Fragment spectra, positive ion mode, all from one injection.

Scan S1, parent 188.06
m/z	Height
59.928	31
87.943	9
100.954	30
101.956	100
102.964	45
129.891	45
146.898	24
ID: Reads as inorganic or metal-containing ion. RT = 16.5 min

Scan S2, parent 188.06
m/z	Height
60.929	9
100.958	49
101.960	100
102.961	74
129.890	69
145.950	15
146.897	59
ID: Reads as inorganic or metal-containing ion. RT = 16.6 min

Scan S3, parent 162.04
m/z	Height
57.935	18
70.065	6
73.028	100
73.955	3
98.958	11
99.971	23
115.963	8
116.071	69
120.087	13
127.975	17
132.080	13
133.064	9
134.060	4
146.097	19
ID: No annotation. RT = 16.6 min

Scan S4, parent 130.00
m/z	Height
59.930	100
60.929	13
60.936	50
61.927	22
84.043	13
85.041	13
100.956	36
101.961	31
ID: Reads as inorganic or metal-containing ion. RT = 16.6 min

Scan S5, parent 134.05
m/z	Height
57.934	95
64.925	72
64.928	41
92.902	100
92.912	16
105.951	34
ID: Reads as inorganic or metal-containing ion. This scan alone may not settle the call. RT = 16.5 min

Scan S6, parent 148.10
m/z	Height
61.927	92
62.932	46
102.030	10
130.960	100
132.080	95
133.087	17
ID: Reads as inorganic or metal-containing ion. This scan alone may not settle the call. RT = 16.5 min

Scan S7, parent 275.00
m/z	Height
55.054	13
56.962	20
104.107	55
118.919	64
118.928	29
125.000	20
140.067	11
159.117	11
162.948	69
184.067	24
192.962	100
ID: Reads as inorganic or metal-containing ion. RT = 16.5 min

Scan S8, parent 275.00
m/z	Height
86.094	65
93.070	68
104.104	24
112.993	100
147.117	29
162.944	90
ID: Reads as inorganic or metal-containing ion. This scan alone may not settle the call. RT = 16.6 min

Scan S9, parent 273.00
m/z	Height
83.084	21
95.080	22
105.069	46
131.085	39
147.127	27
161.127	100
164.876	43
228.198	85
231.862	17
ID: Reads as inorganic or metal-containing ion. This scan alone may not settle the call. RT = 16.6 min

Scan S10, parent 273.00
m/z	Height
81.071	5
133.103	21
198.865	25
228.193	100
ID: Reads as inorganic or metal-containing ion. This scan alone may not settle the call. RT = 16.5 min

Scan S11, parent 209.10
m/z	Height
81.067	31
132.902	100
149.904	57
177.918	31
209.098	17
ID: Reads as inorganic or metal-containing ion. This scan alone may not settle the call. RT = 16.6 min

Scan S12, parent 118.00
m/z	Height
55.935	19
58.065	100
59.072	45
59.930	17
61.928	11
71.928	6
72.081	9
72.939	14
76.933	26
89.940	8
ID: Reads as inorganic or metal-containing ion. This scan alone may not settle the call. RT = 16.6 min

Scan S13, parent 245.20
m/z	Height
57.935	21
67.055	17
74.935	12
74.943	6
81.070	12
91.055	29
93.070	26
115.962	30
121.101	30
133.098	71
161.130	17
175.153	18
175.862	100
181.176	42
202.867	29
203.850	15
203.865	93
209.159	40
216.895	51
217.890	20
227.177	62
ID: Reads as inorganic or metal-containing ion. This scan alone may not settle the call. RT = 16.6 min

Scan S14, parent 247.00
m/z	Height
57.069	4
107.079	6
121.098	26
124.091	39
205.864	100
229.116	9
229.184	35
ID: Reads as inorganic or metal-containing ion. This scan alone may not settle the call. RT = 16.6 min

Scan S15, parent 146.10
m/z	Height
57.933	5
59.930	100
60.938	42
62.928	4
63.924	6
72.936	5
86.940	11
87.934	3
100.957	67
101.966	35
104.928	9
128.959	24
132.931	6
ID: Reads as inorganic or metal-containing ion. RT = 16.6 min

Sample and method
Species: Mus musculus
Mass spectrometer: ABI Sciex 5600 TripleTOF
Run details: genotype: Ahr heterozygous (Ahr+/-); material: serum; treatment: none (chow diet); chromatography: Reversed phase; ACQUITY UPLC BEH C18 (100 x 2.1mm,1.7um)
Dataset: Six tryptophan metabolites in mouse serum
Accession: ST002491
